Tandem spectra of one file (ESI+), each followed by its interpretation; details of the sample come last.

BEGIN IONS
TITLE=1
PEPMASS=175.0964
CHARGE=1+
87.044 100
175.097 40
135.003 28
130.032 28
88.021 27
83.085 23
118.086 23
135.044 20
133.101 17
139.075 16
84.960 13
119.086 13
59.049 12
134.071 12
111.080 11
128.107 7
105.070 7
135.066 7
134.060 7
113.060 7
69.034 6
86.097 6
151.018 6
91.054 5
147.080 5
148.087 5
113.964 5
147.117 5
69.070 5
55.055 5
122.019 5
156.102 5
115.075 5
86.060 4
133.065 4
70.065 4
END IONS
C8H15O4+; most likely C8H14O4 as [M+H]+. No structure assigned. tR 5.9 min.

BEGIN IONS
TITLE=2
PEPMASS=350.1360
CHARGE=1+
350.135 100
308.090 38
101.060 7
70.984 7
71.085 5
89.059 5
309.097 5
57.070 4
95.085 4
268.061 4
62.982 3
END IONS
Ion formula probably C19H21NNaO4+. tR 5.9 min.
Peak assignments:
  m/z 350.135 precursor
  m/z 309.097 C16H16NNaO4+•
  m/z 308.090 C16H15NNaO4+ (C3H6 lost)
  m/z 101.060 C5H9O2+
  m/z 95.085 C7H11+
  m/z 71.085 C5H11+
  m/z 57.070 C4H9+

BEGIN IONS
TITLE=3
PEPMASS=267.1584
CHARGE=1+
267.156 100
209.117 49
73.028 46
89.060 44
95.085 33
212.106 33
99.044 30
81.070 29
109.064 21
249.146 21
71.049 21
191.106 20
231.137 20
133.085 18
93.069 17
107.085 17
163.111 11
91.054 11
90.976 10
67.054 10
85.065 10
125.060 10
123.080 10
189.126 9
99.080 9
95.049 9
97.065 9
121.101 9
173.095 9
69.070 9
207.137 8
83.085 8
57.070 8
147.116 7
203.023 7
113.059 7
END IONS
Precursor loses 2 H2O to 231.137, C2H4O2 to 207.137, C6H10O4 to 121.101. Tentative formulas, best first: C15H23O4+, score 0.88. Assuming C15H23O4+: main product ions: 231.137 C15H19O2+, 209.117 C12H17O3+, 207.137 C13H19O2+, 191.106 C12H15O2+, 189.126 C13H17O+, 173.095 C12H13O+, 163.111 C11H15O+, 147.116 C11H15+, 125.060 C7H9O2+, 123.080 C8H11O+, 121.101 C9H13+, 113.059 C6H9O2+, 109.064 C7H9O+, 107.085 C8H11+, 99.080 C6H11O+, 99.044 C5H7O2+, 97.065 C6H9O+, 95.085 C7H11+, 95.049 C6H7O+, 93.069 C7H9+, 91.054 C7H7+, 85.065 C5H9O+, 83.085 C6H11+, 81.070 C6H9+, 73.028 C3H5O2+, 71.049 C4H7O+, 69.070 C5H9+, 67.054 C5H7+, 57.070 C4H9+. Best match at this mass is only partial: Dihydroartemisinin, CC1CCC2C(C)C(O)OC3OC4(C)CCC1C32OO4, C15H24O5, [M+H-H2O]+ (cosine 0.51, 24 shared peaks). tR 5.9 min.

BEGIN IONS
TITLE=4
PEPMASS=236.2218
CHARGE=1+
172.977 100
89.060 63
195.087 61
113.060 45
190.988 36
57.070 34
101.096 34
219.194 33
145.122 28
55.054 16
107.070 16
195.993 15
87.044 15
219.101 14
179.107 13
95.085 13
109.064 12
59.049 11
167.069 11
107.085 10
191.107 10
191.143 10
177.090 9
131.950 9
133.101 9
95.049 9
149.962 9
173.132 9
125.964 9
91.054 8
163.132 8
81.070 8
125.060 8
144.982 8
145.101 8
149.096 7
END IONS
The ion is C12H30NO3+. A better scan would help confirm this. tR 6.0 min.

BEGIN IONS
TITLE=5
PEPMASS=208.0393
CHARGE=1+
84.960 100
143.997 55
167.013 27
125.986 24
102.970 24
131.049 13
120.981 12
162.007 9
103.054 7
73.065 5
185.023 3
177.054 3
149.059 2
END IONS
Probably not a sample metabolite as such: calcium adduct ion, CaC7H10N3O2+. tR 6.0 min.

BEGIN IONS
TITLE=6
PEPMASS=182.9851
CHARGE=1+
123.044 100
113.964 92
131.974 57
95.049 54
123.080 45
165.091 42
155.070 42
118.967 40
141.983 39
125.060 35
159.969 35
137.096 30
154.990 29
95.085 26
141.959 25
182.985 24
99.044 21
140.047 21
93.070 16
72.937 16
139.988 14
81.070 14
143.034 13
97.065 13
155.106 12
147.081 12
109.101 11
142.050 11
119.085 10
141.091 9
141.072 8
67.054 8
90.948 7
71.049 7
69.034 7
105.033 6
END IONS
Probably not a sample metabolite as such: iron adduct ion, FeC5H7N2O2+. A better scan would help confirm this. tR 6.0 min.

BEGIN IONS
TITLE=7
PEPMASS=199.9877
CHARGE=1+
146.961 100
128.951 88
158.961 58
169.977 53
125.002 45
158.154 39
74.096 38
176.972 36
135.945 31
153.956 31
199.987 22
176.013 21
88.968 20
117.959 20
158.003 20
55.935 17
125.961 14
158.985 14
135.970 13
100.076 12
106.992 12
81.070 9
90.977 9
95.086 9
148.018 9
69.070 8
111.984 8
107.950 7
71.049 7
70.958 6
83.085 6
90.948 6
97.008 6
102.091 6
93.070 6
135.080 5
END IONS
Probably not a sample metabolite as such: iron adduct ion, FeC5H8N2O3+. tR 6.0 min.

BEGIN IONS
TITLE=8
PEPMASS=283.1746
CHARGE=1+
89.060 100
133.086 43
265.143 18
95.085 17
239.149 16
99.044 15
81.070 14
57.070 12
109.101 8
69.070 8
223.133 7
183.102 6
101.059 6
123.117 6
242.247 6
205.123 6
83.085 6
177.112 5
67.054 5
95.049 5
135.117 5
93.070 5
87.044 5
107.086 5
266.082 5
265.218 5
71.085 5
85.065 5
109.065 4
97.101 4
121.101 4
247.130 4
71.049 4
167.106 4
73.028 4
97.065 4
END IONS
[M+H]+ of C12H26O7, probably Hexaethylene glycol, OCCOCCOCCOCCOCCOCCO. tR 6.1 min.
Peak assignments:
  m/z 239.149 C10H23O6+ (C2H4O lost)
  m/z 183.102 C10H15O3+
  m/z 177.112 C8H17O4+
  m/z 135.117 C10H15+
  m/z 133.086 C6H13O3+
  m/z 123.117 C9H15+
  m/z 121.101 C9H13+
  m/z 109.101 C8H13+
  m/z 109.065 C7H9O+
  m/z 107.086 C8H11+
  m/z 101.059 C5H9O2+
  m/z 99.044 C5H7O2+
  m/z 97.101 C7H13+
  m/z 95.085 C7H11+
  m/z 95.049 C6H7O+
  m/z 93.070 C7H9+
  m/z 89.060 C4H9O2+
  m/z 87.044 C4H7O2+
  m/z 85.065 C5H9O+
  m/z 83.085 C6H11+
  m/z 81.070 C6H9+
  m/z 71.085 C5H11+
  m/z 71.049 C4H7O+
  m/z 69.070 C5H9+
  m/z 67.054 C5H7+
  m/z 57.070 C4H9+
Ranked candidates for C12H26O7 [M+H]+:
  77% Hexaethylene glycol, OCCOCCOCCOCCOCCOCCO
  23% not listed

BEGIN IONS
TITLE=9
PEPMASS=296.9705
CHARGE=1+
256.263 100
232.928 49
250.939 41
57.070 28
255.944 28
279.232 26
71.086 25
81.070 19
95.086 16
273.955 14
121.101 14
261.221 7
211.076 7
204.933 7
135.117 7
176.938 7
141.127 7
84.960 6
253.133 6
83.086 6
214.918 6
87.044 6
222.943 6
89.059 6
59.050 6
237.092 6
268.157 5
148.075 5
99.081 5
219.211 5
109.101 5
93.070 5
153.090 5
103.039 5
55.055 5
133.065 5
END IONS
Reads as inorganic or metal-containing ion. A better scan would help confirm this. tR 6.1 min.

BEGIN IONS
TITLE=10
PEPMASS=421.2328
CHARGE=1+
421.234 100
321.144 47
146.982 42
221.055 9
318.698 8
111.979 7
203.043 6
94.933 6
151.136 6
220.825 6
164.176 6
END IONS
[M+Na]+ of C18H39O7P; best candidate, uncertain: Tri(butoxyethyl)phosphate, CCCCOCCOP(=O)(OCCOCCCC)OCCOCCCC. Likely class: Organic phosphoric acids and derivatives. tR 6.1 min.
Peak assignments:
  m/z 421.234 precursor
  m/z 321.144 C12H27NaO6P+
  m/z 221.055 C6H15NaO5P+
  m/z 146.982 C2H5NaO4P+
Ranked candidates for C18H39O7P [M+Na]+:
  67% Tri(butoxyethyl)phosphate, CCCCOCCOP(=O)(OCCOCCCC)OCCOCCCC
  33% not listed

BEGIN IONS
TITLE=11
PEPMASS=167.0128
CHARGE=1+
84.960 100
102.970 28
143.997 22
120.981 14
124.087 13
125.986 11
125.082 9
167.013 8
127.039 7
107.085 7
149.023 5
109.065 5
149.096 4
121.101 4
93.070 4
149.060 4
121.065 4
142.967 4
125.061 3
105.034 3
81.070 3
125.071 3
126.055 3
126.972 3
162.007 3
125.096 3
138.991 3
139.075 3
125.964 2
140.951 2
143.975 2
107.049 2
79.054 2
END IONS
Reads as inorganic or metal-containing ion. tR 6.1 min.

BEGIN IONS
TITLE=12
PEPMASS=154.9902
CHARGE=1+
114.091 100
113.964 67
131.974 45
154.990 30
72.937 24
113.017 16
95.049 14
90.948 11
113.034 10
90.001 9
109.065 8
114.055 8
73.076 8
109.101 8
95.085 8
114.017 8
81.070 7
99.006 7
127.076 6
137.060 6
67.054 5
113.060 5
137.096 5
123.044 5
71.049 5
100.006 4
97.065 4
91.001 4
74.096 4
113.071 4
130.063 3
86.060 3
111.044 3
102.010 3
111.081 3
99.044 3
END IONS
Probably not a sample metabolite as such: iron adduct ion, FeC4H7N2O+. A better scan would help confirm this. tR 6.1 min.

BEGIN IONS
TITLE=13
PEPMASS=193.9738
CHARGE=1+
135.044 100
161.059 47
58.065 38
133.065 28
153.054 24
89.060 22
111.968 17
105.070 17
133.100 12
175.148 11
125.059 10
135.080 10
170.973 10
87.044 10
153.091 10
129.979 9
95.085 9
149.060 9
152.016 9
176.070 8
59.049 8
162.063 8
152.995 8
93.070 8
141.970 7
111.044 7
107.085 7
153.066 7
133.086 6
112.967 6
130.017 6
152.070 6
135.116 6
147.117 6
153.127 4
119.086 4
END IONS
Unknown. tR 6.2 min.

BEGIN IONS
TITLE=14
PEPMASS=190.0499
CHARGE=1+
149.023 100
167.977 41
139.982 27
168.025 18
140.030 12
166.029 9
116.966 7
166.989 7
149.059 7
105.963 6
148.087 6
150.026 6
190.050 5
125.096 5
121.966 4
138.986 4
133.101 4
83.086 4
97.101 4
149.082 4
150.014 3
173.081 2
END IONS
Ion formula probably C10H8NO3+. This ion alone may not settle the call. tR 6.3 min.
Peak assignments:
  m/z 190.050 precursor
  m/z 149.023 C8H5O3+ (C2H3N lost)

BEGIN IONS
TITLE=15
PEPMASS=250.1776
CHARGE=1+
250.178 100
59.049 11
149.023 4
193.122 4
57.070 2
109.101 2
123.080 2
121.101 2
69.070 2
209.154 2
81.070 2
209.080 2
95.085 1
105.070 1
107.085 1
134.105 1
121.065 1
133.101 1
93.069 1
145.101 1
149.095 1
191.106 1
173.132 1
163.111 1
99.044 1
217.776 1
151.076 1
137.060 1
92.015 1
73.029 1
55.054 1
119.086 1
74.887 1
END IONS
C13H25NNaO2+; most likely C13H25NO2 as [M+Na]+. No structure assigned. This ion alone may not settle the call. tR 6.3 min.
Peak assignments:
  m/z 250.178 precursor
  m/z 209.154 C13H21O2+ (H4NNa lost)
  m/z 173.132 C13H17+ (H8NNaO2 lost)
  m/z 163.111 C11H15O+ (C2H10NNaO lost)
  m/z 149.095 C10H13O+
  m/z 145.101 C11H13+
  m/z 133.101 C10H13+
  m/z 123.080 C8H11O+
  m/z 121.101 C9H13+
  m/z 121.065 C8H9O+
  m/z 119.086 C9H11+
  m/z 109.101 C8H13+
  m/z 107.085 C8H11+
  m/z 105.070 C8H9+
  m/z 99.044 C5H7O2+
  m/z 95.085 C7H11+
  m/z 93.069 C7H9+
  m/z 81.070 C6H9+
  m/z 73.029 C3H5O2+
  m/z 69.070 C5H9+
  m/z 59.049 C3H7O+
  m/z 57.070 C4H9+
  m/z 55.054 C4H7+

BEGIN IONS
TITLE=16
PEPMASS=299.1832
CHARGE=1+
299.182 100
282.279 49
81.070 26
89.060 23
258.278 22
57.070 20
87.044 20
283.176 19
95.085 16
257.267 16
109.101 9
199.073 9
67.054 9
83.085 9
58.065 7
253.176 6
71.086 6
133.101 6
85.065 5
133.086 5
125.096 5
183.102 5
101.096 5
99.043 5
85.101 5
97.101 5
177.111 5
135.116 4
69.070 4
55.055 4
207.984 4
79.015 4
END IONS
By mass alone: 135.116 C10H15+, 133.101 C10H13+, 133.086 C6H13O3+, 109.101 C8H13+, 101.096 C6H13O+, 97.101 C7H13+, 95.085 C7H11+, 89.060 C4H9O2+, 87.044 C4H7O2+, 85.101 C6H13+, 85.065 C5H9O+, 83.085 C6H11+, 81.070 C6H9+, 71.086 C5H11+, 69.070 C5H9+, 67.054 C5H7+, 58.065 C3H8N+, 57.070 C4H9+, 55.055 C4H7+. tR 6.3 min.

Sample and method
Acquired on: Q Exactive
Sample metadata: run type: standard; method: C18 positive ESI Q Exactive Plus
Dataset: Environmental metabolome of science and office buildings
Keywords: built environment
